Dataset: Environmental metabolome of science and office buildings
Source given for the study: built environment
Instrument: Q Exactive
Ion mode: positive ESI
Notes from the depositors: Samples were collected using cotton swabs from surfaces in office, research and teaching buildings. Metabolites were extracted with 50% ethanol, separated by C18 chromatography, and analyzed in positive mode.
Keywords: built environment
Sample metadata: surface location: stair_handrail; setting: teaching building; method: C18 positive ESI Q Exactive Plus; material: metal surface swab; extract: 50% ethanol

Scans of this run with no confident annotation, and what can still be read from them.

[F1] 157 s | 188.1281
55.0545 (3), 67.0543 (4, C5H7+ (C4H11NO3 lost)), 79.0542 (5, C6H7+ (C3H11NO3 lost)), 81.0699 (7, C6H9+ (C3H9NO3 lost)), 83.0855 (9, C6H11+ (C3H7NO3 lost)), 93.0698 (4, C7H9+ (C2H9NO3 lost)), 95.0854 (6, C7H11+ (C2H7NO3 lost)), 97.1012 (17, C7H13+ (C2H5NO3 lost)), 107.0855 (20, C8H11+ (CH7NO3 lost)), 123.0804 (13, C8H11O+ (CH7NO2 lost)), 124.0837 (3), 124.1120 (8, C8H14N+ (CH2O2 + H2O lost)), 125.0961 (26, C8H13O+ (CH5NO2 lost)), 135.0804 (20, C9H11O+ (2 H2O + NH3 lost)), 141.0910 (3), 142.1227 (18, C8H16NO+ (CH2O2 lost)), 151.0753 (4), 152.1067 (5, C9H14NO+ (2 H2O lost)), 153.0909 (18, C9H13O2+ (H2O + NH3 lost)), 165.9819 (5), 166.0289 (4), 170.1174 (100, C9H16NO2+ (H2O lost)), 171.1015 (4), 171.1194 (8)
Tentatively 9-amino-9-oxononanoic acid, NC(=O)CCCCCCCC(=O)O (C9H17NO3, [M+H]+). Likely class: Fatty Acyls. (p = 0.51).
Structure candidates for C9H17NO3 [M+H]+, most likely first: 9-amino-9-oxononanoic acid, NC(=O)CCCCCCCC(=O)O 0.51; 8-amino-7-oxononanoic acid, CC(N)C(=O)CCCCCC(=O)O 0.07; 8-amino-2-methyl-8-oxooctanoic acid, CC(CCCCCC(N)=O)C(=O)O 0.05; none of these 0.37

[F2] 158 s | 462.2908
57.0338 (8, C3H5O+), 86.0964 (4), 87.0441 (9, C4H7O2+), 89.0597 (100, C4H9O2+), 90.0630 (4), 101.0598 (20, C5H9O2+), 107.0703 (4, C4H11O3+), 133.0859 (77, C6H13O3+), 137.0595 (3), 145.0860 (23, C7H13O3+), 151.0962 (4), 177.1121 (18, C8H17O4+), 189.1119 (8, C9H17O4+), 195.1226 (9, C8H19O5+), 207.1223 (4), 239.1494 (5, C10H23O6+), 251.1489 (4, C11H23O6+), 445.2643 (43, C19H41O11+ (NH3 lost)), 446.2674 (6)
Tentatively OCCOCCOCCOCCOCCOCCOCCOCCOCCOCO or a related isomer (C19H40O11, [M+NH4]+). (p = 0.50).
Structure candidates for C19H40O11 [M+NH4]+, most likely first: OCCOCCOCCOCCOCCOCCOCCOCCOCC(O)CO (in silico) 0.08; OCCOCCOCCOCCOCCOCCOCCOCCOCCOCO 0.03; none of these 0.89

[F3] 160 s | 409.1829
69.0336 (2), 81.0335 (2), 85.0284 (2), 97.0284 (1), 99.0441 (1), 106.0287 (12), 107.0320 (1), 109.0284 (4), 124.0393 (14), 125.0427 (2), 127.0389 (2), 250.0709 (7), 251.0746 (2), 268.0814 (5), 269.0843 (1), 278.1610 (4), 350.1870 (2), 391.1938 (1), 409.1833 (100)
Composition C16H34KO9+; not identified further. Another ion of the same compound would help confirm this.

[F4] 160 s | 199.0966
74.0964 (19), 85.0284 (22, C4H5O2+ (C6H10O2 lost)), 93.0699 (34, C7H9+ (C3H6O4 lost)), 95.0491 (52, C6H7O+ (C4H8O3 lost)), 95.0855 (21, C7H11+ (C3H4O4 lost)), 97.0648 (21, C6H9O+ (C4H6O3 lost)), 106.9918 (28), 107.0854 (18, C8H11+ (C2H4O4 lost)), 121.1011 (23, C9H13+ (CH2O4 lost)), 123.0440 (26, C7H7O2+ (C3H8O2 lost)), 125.0025 (95), 128.9507 (64), 135.0804 (28, C9H11O+ (CH2O2 + H2O lost)), 135.9453 (23), 139.0753 (23, C8H11O2+ (C2H4O2 lost)), 140.0467 (100, C7H8O3+•), 146.9613 (74), 153.0909 (45, C9H13O2+ (CH2O2 lost)), 153.9558 (26), 155.0703 (43, C8H11O3+ (C2H4O lost)), 158.0027 (53), 158.9612 (42), 163.0753 (19, C10H11O2+ (2 H2O lost)), 163.1116 (24), 176.0133 (49), 176.9697 (22), 181.0857 (63, C10H13O3+ (H2O lost)), 181.1218 (28)
Ion C10H15O4+, likely [M+H]+ of C10H14O4; structure open. (p = 0.80).
Structure candidates for C10H14O4 [M+H]+, most likely first: 1-(2-methyl-5-oxooxolan-2-yl)pentane-1,4-dione, CC(=O)CCC(=O)C1(C)CCC(=O)O1 0.31; Stagonolide d, CC1OC(=O)CCC(O)C=CC2OC12 0.04; none of these 0.65

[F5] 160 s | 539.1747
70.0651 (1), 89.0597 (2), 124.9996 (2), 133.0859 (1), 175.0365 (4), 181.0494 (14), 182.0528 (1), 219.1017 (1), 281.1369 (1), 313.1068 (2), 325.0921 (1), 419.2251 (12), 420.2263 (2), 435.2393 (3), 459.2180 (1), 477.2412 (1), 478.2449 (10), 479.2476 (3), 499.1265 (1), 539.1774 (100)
Fragments with one fitting formula: 133.0859 C6H13O3+, 89.0597 C4H9O2+, 70.0651 C4H8N+. Commonly read as 89.0597 (polyethylene glycol unit), though other structures fit.

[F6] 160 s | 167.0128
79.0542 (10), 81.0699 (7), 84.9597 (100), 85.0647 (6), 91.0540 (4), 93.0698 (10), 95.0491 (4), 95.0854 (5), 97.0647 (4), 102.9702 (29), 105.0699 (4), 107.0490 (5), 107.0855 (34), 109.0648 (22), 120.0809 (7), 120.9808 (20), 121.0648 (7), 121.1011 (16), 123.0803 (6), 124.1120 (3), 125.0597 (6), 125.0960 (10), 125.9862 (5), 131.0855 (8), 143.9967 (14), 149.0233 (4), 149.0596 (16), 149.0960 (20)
Likely inorganic or metal-containing ion. This scan alone may not settle the call. (p = 0.78)

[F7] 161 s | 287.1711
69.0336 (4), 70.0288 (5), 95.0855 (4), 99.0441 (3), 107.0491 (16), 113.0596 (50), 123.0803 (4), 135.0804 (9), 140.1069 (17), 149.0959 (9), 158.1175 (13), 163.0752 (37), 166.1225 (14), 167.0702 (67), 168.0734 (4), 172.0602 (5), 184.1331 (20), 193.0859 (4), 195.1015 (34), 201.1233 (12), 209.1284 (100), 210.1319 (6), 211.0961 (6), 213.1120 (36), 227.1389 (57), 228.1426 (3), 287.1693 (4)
Fragments with one fitting formula: 166.1225 C10H16NO+, 158.1175 C8H16NO2+, 149.0959 C10H13O+, 140.1069 C8H14NO+, 135.0804 C9H11O+, 113.0596 C6H9O2+, 107.0491 C7H7O+, 70.0288 C3H4NO+. Candidate ion formulas, none certain: C12H23N4O4+ (100% of fragment height).

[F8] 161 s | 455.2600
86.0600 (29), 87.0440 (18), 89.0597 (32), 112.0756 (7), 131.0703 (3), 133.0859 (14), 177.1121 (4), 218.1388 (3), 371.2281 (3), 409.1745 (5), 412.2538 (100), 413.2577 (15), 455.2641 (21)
Precursor loses HNCO to 412.2538. Fragments with one fitting formula: 133.0859 C6H13O3+, 112.0756 C6H10NO+, 89.0597 C4H9O2+, 87.0440 C4H7O2+, 86.0600 C4H8NO+. Commonly read as 89.0597 (polyethylene glycol unit), though other structures fit. Candidate ion formulas, none certain: C19H39N2O10+ (89% of fragment height).
